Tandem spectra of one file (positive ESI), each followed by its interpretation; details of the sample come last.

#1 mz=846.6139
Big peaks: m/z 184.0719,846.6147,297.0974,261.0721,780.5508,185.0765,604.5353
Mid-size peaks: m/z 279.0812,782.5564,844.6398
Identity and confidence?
Tentatively the lipid PS 40:1 (C46H88NO10P, [M+H]+). This scan alone may not settle the call. Confidence 0.50. Observed at 602 s.

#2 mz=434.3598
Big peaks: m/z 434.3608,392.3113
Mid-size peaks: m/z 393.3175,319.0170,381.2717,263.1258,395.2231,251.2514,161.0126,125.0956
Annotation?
Ion formula probably C27H48NO3+. This scan alone may not settle the call. Observed at 595 s.

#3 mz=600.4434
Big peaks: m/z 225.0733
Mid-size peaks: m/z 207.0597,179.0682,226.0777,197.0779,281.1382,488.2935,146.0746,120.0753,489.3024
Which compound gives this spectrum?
Ion C33H62NO8+, likely [M+NH4]+ of C33H58O8; structure open. This scan alone may not settle the call. Confidence 0.77. Observed at 617 s.

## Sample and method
Study organism: Homo sapiens
Instrument: maXis
Preparation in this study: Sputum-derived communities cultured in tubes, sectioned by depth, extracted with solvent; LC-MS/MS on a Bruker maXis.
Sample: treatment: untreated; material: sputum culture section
Dataset: 3D WinCF Tubes
Keywords: cystic fibrosis
